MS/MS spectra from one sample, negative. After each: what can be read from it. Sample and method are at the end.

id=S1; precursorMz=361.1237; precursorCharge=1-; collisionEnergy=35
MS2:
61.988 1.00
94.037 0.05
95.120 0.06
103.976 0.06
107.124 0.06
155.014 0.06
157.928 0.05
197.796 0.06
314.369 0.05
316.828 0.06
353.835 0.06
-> Formula candidates: C14H21N2O9- 0.26. Retention time: 0.0 min.

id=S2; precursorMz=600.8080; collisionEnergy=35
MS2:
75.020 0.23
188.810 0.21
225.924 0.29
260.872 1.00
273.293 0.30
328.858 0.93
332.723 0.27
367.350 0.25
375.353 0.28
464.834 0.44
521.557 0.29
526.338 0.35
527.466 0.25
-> Reads as inorganic or metal-containing ion. A better scan would help confirm this. Retention time: 0.1 min.

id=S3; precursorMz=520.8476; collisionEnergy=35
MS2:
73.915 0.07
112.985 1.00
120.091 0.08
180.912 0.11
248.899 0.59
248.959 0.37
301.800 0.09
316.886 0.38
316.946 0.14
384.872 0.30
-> Reads as inorganic or metal-containing ion. The spectrum may be mixed. Retention time: 0.0 min.

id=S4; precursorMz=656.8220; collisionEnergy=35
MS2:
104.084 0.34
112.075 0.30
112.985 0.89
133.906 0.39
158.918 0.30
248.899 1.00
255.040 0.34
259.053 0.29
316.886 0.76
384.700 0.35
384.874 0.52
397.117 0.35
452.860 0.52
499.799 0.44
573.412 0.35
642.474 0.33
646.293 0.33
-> Reads as inorganic or metal-containing ion. A better scan would help confirm this. Retention time: 0.0 min.

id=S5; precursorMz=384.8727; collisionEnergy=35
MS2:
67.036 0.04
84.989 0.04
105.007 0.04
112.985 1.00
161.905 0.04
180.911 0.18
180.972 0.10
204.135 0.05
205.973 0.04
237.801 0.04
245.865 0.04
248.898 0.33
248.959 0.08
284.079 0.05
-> Reads as inorganic or metal-containing ion. The spectrum may be mixed. Retention time: 0.0 min.

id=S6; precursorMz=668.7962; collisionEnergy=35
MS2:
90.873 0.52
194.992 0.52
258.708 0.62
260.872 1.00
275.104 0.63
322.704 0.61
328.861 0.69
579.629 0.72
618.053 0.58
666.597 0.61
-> Reads as inorganic or metal-containing ion. Retention time: 0.1 min.

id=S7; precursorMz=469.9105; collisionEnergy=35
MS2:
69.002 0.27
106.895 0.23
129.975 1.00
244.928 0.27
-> Reads as inorganic or metal-containing ion. Retention time: 0.0 min.

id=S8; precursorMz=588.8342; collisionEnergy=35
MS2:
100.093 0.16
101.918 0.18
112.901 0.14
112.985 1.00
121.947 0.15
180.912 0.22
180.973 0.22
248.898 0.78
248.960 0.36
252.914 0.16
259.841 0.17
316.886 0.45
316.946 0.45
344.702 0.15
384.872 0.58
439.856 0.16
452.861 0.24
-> Reads as inorganic or metal-containing ion. The spectrum may be mixed. Retention time: 0.0 min.

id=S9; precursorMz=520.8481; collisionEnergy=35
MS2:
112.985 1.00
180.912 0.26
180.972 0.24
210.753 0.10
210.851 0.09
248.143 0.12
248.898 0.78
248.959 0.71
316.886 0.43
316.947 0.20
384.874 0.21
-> Reads as inorganic or metal-containing ion. The spectrum may be mixed. Retention time: 0.1 min.

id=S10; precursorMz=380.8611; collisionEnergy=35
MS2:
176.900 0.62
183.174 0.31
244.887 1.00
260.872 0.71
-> Reads as inorganic or metal-containing ion. A better scan would help confirm this. The spectrum may be mixed. Retention time: 0.1 min.

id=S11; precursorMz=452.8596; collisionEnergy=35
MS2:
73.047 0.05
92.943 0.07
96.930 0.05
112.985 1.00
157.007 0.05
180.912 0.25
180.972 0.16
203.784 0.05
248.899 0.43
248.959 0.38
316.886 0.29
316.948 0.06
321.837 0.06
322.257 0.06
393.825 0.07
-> Reads as inorganic or metal-containing ion. The spectrum may be mixed. Retention time: 0.0 min.

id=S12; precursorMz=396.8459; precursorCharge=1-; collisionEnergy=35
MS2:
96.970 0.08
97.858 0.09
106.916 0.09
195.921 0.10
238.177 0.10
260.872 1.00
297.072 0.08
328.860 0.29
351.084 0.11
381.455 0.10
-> Reads as inorganic or metal-containing ion. Retention time: 0.0 min.

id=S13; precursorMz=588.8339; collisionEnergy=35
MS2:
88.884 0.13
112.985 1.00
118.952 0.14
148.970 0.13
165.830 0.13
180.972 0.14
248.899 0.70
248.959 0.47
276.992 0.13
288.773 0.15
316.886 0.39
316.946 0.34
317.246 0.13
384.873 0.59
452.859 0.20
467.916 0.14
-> Reads as inorganic or metal-containing ion. The spectrum may be mixed. Retention time: 0.1 min.

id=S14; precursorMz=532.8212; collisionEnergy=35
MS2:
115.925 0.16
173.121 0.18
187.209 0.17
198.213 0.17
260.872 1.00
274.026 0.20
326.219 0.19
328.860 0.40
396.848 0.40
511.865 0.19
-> Reads as inorganic or metal-containing ion. A better scan would help confirm this. Retention time: 0.0 min.

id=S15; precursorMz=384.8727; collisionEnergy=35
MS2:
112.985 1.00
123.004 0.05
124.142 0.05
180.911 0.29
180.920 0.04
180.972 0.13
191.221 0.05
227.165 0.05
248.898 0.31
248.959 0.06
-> Reads as inorganic or metal-containing ion. The spectrum may be mixed. Retention time: 0.1 min.

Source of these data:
Species: Homo sapiens
MS platform: Obitrap ID-X Tribrid
Study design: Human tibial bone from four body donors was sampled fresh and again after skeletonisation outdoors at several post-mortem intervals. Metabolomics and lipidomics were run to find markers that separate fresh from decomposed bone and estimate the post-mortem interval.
Sample: material: tibial bone; clinical group: deceased body donor; method: HILIC, negative ESI, metabolomics; time: 2-10 days (fresh, pre-placement); decomposition stage: Fresh
Data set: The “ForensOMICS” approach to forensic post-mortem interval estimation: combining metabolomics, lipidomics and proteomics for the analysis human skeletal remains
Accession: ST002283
